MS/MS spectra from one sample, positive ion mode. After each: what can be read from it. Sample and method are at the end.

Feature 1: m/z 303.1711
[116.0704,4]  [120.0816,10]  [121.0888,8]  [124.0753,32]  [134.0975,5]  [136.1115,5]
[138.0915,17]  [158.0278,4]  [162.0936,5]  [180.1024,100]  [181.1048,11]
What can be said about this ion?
Tentative composition C17H23N2O3+. Confidence 0.53. Retention 3.7 min.
Assigned peaks: 116.0704 = C5H10NO2+; 120.0816 = C8H10N+; 124.0753 = C7H10NO+; 134.0975 = C9H12N+; 136.1115 = C9H14N+; 138.0915 = C8H12NO+; 180.1024 = C10H14NO2+

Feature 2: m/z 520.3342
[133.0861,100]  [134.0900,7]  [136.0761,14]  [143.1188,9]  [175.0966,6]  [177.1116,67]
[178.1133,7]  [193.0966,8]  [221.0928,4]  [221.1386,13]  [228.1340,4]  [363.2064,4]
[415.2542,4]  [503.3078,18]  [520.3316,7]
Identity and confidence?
Likely undecaethylene glycol, OCCOCCOCCOCCOCCOCCOCCOCCOCCOCCOCCO (C22H46O12, [M+NH4]+). Likely class: Organooxygen compounds. Confidence 0.80. Retention 3.8 min.
Candidates for C22H46O12 [M+NH4]+, with the chance of each: undecaethylene glycol, OCCOCCOCCOCCOCCOCCOCCOCCOCCOCCOCCO, p=0.80; other, p=0.20
Assigned peaks: 133.0861 = C6H13O3+ (piece *CCOCCOCCO); 175.0966 = C8H15O4+; 177.1116 = C8H17O4+ (piece *CCOCCOCCOCCO); 221.1386 = C10H21O5+ (piece *CCOCCOCCOCCOCCO); 415.2542 = C18H39O10+ (piece *OCCOCCOCCOCCOCCOCCOCCOCCOCCO); 503.3078 = C22H47O12+; 520.3316 = C22H50NO12+ (precursor)

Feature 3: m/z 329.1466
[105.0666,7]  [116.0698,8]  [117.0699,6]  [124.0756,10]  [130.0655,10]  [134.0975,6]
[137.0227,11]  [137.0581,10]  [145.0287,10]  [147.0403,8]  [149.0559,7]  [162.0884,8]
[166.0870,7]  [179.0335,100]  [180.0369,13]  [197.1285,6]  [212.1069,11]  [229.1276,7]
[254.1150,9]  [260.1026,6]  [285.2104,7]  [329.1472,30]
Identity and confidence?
Likely COc1cc(C=CC(=O)NCCCCNC(C)=O)ccc1O (C16H22N2O4, [M+Na]+). This ion alone may not settle the call. Confidence 0.83. Retention 3.8 min.
Assigned peaks: 116.0698 = C5H10NO2+; 117.0699 = C9H9+; 124.0756 = C7H10NO+; 130.0655 = C9H8N+; 134.0975 = C9H12N+; 137.0227 = C7H5O3+; 145.0287 = C9H5O2+; 162.0884 = C8H13NNaO+; 166.0870 = C9H12NO2+; 179.0335 = C9H7O4+; 212.1069 = C14H14NO+; 254.1150 = C14H17NNaO2+; 329.1472 = C16H22N2NaO4+ (precursor)

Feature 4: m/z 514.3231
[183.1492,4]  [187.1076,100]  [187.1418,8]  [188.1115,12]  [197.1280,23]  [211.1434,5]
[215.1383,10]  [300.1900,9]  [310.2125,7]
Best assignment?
C24H44N5O7+; most likely C24H43N5O7 as [M+H]+. No structure assigned. Confidence 0.76. Retention 3.8 min.
Assigned peaks: 183.1492 = C10H19N2O+; 187.1076 = C8H15N2O3+; 197.1280 = C10H17N2O2+; 211.1434 = C11H19N2O2+; 215.1383 = C10H19N2O3+

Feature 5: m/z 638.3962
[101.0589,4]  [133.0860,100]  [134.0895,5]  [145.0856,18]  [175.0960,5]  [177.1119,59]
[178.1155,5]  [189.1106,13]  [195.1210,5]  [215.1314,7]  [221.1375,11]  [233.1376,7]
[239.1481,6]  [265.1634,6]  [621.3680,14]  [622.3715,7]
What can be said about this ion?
C27H60NO15+; most likely C27H56O15 as [M+NH4]+. No structure assigned. Confidence 0.85. Retention 3.9 min.
Candidates for C27H56O15 [M+NH4]+, with the chance of each: OCCOCCOCCOCCOCCOCCOCC(O)COCCOCCOCCOCCOCCOCCO (in silico), p=0.15; COC(O)COCCOCCOCCOCCOCCOCCOCCOCCOCCOCCOCCOCCO, p=0.03; other, p=0.82
Assigned peaks: 101.0589 = C5H9O2+; 133.0860 = C6H13O3+; 145.0856 = C7H13O3+; 175.0960 = C8H15O4+; 177.1119 = C8H17O4+; 189.1106 = C9H17O4+; 195.1210 = C8H19O5+; 221.1375 = C10H21O5+; 233.1376 = C11H21O5+; 239.1481 = C10H23O6+; 265.1634 = C12H25O6+; 621.3680 = C27H57O15+

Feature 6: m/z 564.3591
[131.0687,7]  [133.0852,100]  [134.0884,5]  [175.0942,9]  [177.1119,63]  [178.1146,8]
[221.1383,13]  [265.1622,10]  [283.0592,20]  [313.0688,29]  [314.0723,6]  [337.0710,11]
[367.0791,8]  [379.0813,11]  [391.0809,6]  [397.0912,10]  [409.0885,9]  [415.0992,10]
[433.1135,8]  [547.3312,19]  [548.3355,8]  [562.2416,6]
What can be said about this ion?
Likely dodecaethylene glycol, OCCOCCOCCOCCOCCOCCOCCOCCOCCOCCOCCOCCO (C24H50O13, [M+NH4]+). Likely class: Organooxygen compounds. Confidence 0.81. Retention 3.9 min.
Candidates for C24H50O13 [M+NH4]+, with the chance of each: dodecaethylene glycol, OCCOCCOCCOCCOCCOCCOCCOCCOCCOCCOCCOCCO, p=0.81; other, p=0.19
Assigned peaks: 131.0687 = C6H11O3+; 133.0852 = C6H13O3+ (piece *CCOCCOCCO); 175.0942 = C8H15O4+; 177.1119 = C8H17O4+ (piece *CCOCCOCCOCCO); 221.1383 = C10H21O5+ (piece *CCOCCOCCOCCOCCO); 265.1622 = C12H25O6+ (piece *CCOCCOCCOCCOCCOCCO); 547.3312 = C24H51O13+

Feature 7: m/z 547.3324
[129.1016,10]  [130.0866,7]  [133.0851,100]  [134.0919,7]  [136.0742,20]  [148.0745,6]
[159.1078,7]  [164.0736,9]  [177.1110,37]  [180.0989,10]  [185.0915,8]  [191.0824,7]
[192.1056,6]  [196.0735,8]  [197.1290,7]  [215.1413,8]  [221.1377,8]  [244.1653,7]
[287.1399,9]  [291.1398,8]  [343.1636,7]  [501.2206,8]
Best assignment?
Likely dodecaethylene glycol, OCCOCCOCCOCCOCCOCCOCCOCCOCCOCCOCCOCCO (C24H50O13, [M+H]+). Likely class: Organooxygen compounds. Confidence 0.81. Retention 3.9 min.
Candidates for C24H50O13 [M+H]+, with the chance of each: dodecaethylene glycol, OCCOCCOCCOCCOCCOCCOCCOCCOCCOCCOCCOCCO, p=0.81; other, p=0.19
Assigned peaks: 133.0851 = C6H13O3+ (piece *CCOCCOCCO); 177.1110 = C8H17O4+ (piece *CCOCCOCCOCCO); 215.1413 = C15H19O+; 221.1377 = C10H21O5+ (piece *CCOCCOCCOCCOCCO); 287.1399 = C21H19O+; 291.1398 = C20H19O2+

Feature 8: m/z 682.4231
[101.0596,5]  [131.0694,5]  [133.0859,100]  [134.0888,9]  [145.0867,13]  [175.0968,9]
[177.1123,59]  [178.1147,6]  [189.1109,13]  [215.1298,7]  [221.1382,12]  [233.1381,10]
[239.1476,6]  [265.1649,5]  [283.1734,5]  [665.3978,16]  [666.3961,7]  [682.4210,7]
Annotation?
C29H64NO16+; most likely C29H60O16 as [M+NH4]+. No structure assigned. Confidence 0.78. Retention 4.0 min.
Candidates for C29H60O16 [M+NH4]+, with the chance of each: OCCOCCOCCOCCOCCOCCOCCOCC(O)COCCOCCOCCOCCOCCOCCO (in silico), p=0.12; COC(O)COCCOCCOCCOCCOCCOCCOCCOCCOCCOCCOCCOCCOCCO, p=0.05; OCCOCCOCCOCCOCCOCCOCC(O)CC(O)COCCOCCOCCOCCOCCOCCO (in silico), p=0.04; other, p=0.79
Assigned peaks: 101.0596 = C5H9O2+; 131.0694 = C6H11O3+; 133.0859 = C6H13O3+; 145.0867 = C7H13O3+; 175.0968 = C8H15O4+; 177.1123 = C8H17O4+; 189.1109 = C9H17O4+; 221.1382 = C10H21O5+; 233.1381 = C11H21O5+; 239.1476 = C10H23O6+; 265.1649 = C12H25O6+; 283.1734 = C12H27O7+; 665.3978 = C29H61O16+; 666.3961 = C28H60NO16+; 682.4210 = C29H64NO16+ (precursor)

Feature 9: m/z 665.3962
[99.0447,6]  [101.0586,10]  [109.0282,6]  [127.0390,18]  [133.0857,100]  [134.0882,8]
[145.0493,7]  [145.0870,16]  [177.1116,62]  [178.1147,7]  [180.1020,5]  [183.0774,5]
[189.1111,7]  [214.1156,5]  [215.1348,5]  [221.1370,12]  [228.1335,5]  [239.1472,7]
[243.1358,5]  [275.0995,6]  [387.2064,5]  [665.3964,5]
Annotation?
C29H61O16+; most likely C29H60O16 as [M+H]+. No structure assigned. A better scan would help confirm this. Confidence 0.76. Retention 4.0 min.
Assigned peaks: 99.0447 = C5H7O2+; 101.0586 = C5H9O2+; 109.0282 = C6H5O2+; 127.0390 = C6H7O3+; 133.0857 = C6H13O3+; 145.0493 = C6H9O4+; 145.0870 = C7H13O3+; 177.1116 = C8H17O4+; 189.1111 = C9H17O4+; 221.1370 = C10H21O5+; 239.1472 = C10H23O6+; 243.1358 = C16H19O2+; 275.0995 = C8H19O10+; 665.3964 = C29H61O16+ (precursor)

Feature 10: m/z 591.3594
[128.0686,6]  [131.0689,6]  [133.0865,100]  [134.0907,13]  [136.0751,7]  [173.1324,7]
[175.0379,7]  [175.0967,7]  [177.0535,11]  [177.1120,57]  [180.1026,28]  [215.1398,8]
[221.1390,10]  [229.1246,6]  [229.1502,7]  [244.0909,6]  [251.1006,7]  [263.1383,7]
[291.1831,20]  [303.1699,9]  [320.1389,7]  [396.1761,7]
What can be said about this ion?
Likely HO-PEG13-OH, OCCOCCOCCOCCOCCOCCOCCOCCOCCOCCOCCOCCOCCO (C26H54O14, [M+H]+). Likely class: Organooxygen compounds. Confidence 0.85. Retention 4.1 min.
Candidates for C26H54O14 [M+H]+, with the chance of each: HO-PEG13-OH, OCCOCCOCCOCCOCCOCCOCCOCCOCCOCCOCCOCCOCCO, p=0.85; other, p=0.15
Assigned peaks: 131.0689 = C6H11O3+; 133.0865 = C6H13O3+ (piece *CCOCCOCCO); 173.1324 = C13H17+; 175.0379 = C10H7O3+; 175.0967 = C8H15O4+; 177.0535 = C10H9O3+; 177.1120 = C8H17O4+ (piece *CCOCCOCCOCCO); 221.1390 = C10H21O5+ (piece *CCOCCOCCOCCOCCO); 229.1246 = C15H17O2+; 291.1831 = C14H27O6+

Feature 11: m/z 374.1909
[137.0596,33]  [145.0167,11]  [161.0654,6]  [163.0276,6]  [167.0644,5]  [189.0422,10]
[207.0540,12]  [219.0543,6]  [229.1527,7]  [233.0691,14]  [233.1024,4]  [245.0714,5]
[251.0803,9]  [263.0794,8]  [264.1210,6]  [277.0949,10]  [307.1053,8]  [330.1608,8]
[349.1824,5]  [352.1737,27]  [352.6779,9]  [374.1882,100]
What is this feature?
Tentative composition C20H25FN3O3+. A better scan would help confirm this. Confidence 0.72. Retention 4.1 min.
Candidates for C20H24FN3O3 [M+H]+, with the chance of each: Ondelopran, NC(=O)c1ccc(Oc2ccc(CNCCC3CCOCC3)cc2F)nc1, p=0.30; other, p=0.70
Assigned peaks: 207.0540 = C10H8FN2O2+; 219.0543 = C11H8FN2O2+; 229.1527 = C11H21N2O3+; 233.0691 = C12H10FN2O2+; 245.0714 = C13H10FN2O2+; 251.0803 = C12H12FN2O3+; 263.0794 = C13H12FN2O3+; 264.1210 = C18H15FN+; 277.0949 = C14H14FN2O3+; 330.1608 = C18H21FN3O2+; 374.1882 = C20H25FN3O3+ (precursor)

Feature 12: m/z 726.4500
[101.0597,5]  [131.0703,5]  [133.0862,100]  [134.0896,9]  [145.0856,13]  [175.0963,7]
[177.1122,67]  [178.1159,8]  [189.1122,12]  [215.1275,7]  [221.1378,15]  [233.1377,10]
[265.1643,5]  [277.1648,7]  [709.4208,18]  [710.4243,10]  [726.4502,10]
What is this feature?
C31H68NO17+; most likely C31H64O17 as [M+NH4]+. No structure assigned. Confidence 0.77. Retention 4.1 min.
Candidates for C31H64O17 [M+NH4]+, with the chance of each: OCCOCCOCCOCCOCCOCCOCCOCC(O)COCCOCCOCCOCCOCCOCCOCCO (in silico), p=0.10; other, p=0.90
Assigned peaks: 101.0597 = C5H9O2+; 131.0703 = C6H11O3+; 133.0862 = C6H13O3+; 145.0856 = C7H13O3+; 175.0963 = C8H15O4+; 177.1122 = C8H17O4+; 189.1122 = C9H17O4+; 215.1275 = C11H19O4+; 221.1378 = C10H21O5+; 233.1377 = C11H21O5+; 265.1643 = C12H25O6+; 277.1648 = C13H25O6+; 709.4208 = C31H65O17+; 726.4502 = C31H68NO17+ (precursor)

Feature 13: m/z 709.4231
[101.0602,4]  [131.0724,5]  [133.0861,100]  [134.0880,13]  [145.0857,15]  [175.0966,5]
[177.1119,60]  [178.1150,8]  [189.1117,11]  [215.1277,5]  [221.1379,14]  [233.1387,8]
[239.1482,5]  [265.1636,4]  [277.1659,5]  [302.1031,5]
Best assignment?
Tentative composition C31H65O17+. A better scan would help confirm this. Confidence 0.77. Retention 4.1 min.
Assigned peaks: 101.0602 = C5H9O2+; 133.0861 = C6H13O3+; 145.0857 = C7H13O3+; 175.0966 = C8H15O4+; 177.1119 = C8H17O4+; 189.1117 = C9H17O4+; 215.1277 = C11H19O4+; 221.1379 = C10H21O5+; 233.1387 = C11H21O5+; 239.1482 = C10H23O6+; 265.1636 = C12H25O6+; 277.1659 = C13H25O6+

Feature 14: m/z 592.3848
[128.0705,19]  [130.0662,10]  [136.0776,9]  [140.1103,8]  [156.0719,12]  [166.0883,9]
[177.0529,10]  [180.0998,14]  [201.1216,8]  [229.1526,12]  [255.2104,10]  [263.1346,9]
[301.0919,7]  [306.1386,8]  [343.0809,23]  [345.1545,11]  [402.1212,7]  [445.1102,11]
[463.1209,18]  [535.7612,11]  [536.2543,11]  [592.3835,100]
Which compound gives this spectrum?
Tentative composition C33H54NO8+. This ion alone may not settle the call. Retention 4.2 min.

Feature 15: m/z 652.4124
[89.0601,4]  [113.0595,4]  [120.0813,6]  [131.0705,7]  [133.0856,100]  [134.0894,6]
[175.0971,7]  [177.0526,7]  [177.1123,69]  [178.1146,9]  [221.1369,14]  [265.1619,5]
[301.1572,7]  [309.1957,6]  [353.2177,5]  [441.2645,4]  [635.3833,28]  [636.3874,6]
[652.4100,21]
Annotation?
Likely HO-PEG14-OH, OCCOCCOCCOCCOCCOCCOCCOCCOCCOCCOCCOCCOCCOCCO (C28H58O15, [M+NH4]+). Likely class: Organooxygen compounds. Confidence 0.82. Retention 4.2 min.
Candidates for C28H58O15 [M+NH4]+, with the chance of each: HO-PEG14-OH, OCCOCCOCCOCCOCCOCCOCCOCCOCCOCCOCCOCCOCCOCCO, p=0.82; other, p=0.18
Assigned peaks: 89.0601 = C4H9O2+ (piece *CCOCCO); 113.0595 = C6H9O2+; 131.0705 = C6H11O3+; 133.0856 = C6H13O3+ (piece *CCOCCOCCO); 175.0971 = C8H15O4+; 177.0526 = C10H9O3+; 177.1123 = C8H17O4+ (piece *CCOCCOCCOCCO); 221.1369 = C10H21O5+ (piece *CCOCCOCCOCCOCCO); 265.1619 = C12H25O6+ (piece *CCOCCOCCOCCOCCOCCO); 301.1572 = C22H21O+; 353.2177 = C16H33O8+ (piece *CCOCCOCCOCCOCCOCCOCCOCCO); 635.3833 = C28H59O15+; 652.4100 = C28H62NO15+ (precursor)

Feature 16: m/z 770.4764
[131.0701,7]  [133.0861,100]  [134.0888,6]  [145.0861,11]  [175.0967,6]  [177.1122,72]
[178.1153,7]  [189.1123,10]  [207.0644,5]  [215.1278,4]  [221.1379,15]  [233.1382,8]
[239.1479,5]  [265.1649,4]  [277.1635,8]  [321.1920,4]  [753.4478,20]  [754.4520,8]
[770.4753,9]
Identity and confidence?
Tentative composition C33H72NO18+. Confidence 0.65. Retention 4.2 min.
Assigned peaks: 131.0701 = C6H11O3+; 133.0861 = C6H13O3+; 145.0861 = C7H13O3+; 175.0967 = C8H15O4+; 177.1122 = C8H17O4+; 189.1123 = C9H17O4+; 207.0644 = C11H11O4+; 215.1278 = C11H19O4+; 221.1379 = C10H21O5+; 233.1382 = C11H21O5+; 239.1479 = C10H23O6+; 265.1649 = C12H25O6+; 277.1635 = C13H25O6+; 321.1920 = C15H29O7+; 753.4478 = C33H69O18+; 770.4753 = C33H72NO18+ (precursor)

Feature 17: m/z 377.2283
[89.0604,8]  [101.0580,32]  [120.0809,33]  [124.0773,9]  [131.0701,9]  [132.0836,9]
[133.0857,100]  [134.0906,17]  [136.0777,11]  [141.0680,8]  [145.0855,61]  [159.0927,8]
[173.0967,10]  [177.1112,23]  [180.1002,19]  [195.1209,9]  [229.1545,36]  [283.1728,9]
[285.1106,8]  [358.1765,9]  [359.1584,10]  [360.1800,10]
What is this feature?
Low-mass fragments fit 124.0773 C7H10NO+, 89.0604 C4H9O2+. Formula: undetermined. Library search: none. Retention 4.2 min.

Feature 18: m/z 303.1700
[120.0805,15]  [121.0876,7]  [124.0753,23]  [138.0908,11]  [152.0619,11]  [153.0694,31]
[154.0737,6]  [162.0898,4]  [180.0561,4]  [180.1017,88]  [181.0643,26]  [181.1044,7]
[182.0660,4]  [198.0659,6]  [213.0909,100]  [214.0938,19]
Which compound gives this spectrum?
Tentative composition C17H23N2O3+. A better scan would help confirm this. Confidence 0.80. Retention 4.3 min.
Assigned peaks: 120.0805 = C8H10N+; 124.0753 = C7H10NO+; 138.0908 = C8H12NO+; 153.0694 = C12H9+; 162.0898 = C10H12NO+; 180.1017 = C10H14NO2+; 213.0909 = C14H13O2+

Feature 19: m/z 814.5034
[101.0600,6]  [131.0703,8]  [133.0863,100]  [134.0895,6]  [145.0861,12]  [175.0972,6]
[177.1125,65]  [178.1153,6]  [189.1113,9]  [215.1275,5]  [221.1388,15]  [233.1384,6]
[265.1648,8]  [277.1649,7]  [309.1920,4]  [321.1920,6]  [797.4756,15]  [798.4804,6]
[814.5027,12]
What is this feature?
Tentative composition C35H76NO19+. Confidence 0.65. Retention 4.3 min.
Assigned peaks: 101.0600 = C5H9O2+; 131.0703 = C6H11O3+; 133.0863 = C6H13O3+; 145.0861 = C7H13O3+; 175.0972 = C8H15O4+; 177.1125 = C8H17O4+; 189.1113 = C9H17O4+; 215.1275 = C11H19O4+; 221.1388 = C10H21O5+; 233.1384 = C11H21O5+; 265.1648 = C12H25O6+; 277.1649 = C13H25O6+; 309.1920 = C14H29O7+; 321.1920 = C15H29O7+; 797.4756 = C35H73O19+; 814.5027 = C35H76NO19+ (precursor)

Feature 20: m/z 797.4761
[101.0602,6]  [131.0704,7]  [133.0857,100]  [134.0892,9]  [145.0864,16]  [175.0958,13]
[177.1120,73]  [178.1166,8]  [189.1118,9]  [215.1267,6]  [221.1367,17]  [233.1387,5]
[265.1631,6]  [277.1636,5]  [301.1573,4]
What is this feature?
Tentative composition C35H73O19+. Confidence 0.61. Retention 4.3 min.
Assigned peaks: 101.0602 = C5H9O2+; 131.0704 = C6H11O3+; 133.0857 = C6H13O3+; 145.0864 = C7H13O3+; 175.0958 = C8H15O4+; 177.1120 = C8H17O4+; 189.1118 = C9H17O4+; 215.1267 = C11H19O4+; 221.1367 = C10H21O5+; 233.1387 = C11H21O5+; 265.1631 = C12H25O6+; 277.1636 = C13H25O6+; 301.1573 = C22H21O+

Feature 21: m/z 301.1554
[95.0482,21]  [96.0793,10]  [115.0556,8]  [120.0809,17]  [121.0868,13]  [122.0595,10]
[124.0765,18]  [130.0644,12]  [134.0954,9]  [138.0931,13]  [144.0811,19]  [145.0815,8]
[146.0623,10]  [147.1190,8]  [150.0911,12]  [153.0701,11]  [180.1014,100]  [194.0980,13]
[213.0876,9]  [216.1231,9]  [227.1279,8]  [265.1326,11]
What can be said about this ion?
Tentative composition C15H22N2NaO3+. A better scan would help confirm this. Confidence 0.61. Retention 4.4 min.
Assigned peaks: 115.0556 = C9H7+; 120.0809 = C8H10N+; 121.0868 = C5H13O3+; 122.0595 = C7H8NO+; 124.0765 = C7H10NO+; 130.0644 = C9H8N+; 144.0811 = C10H10N+; 150.0911 = C9H12NO+; 153.0701 = C12H9+; 180.1014 = C10H14NO2+; 194.0980 = C14H12N+; 213.0876 = C12H14NaO2+

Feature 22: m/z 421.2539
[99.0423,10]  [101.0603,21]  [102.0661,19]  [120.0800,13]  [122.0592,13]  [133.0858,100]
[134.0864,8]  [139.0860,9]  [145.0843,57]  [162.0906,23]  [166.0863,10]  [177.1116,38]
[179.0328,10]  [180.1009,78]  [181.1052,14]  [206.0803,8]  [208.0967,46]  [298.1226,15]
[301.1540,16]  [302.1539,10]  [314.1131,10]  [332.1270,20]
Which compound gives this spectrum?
Ranked ion formulas (unconfirmed): C19H37N2O8+ (88% of fragment height). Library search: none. Retention 4.4 min.

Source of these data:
The study covers: Homo sapiens, Rattus norvegicus
Mass spectrometer: maXis
Preparation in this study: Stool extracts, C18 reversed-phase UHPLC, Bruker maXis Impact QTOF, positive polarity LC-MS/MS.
Material: stool
Method: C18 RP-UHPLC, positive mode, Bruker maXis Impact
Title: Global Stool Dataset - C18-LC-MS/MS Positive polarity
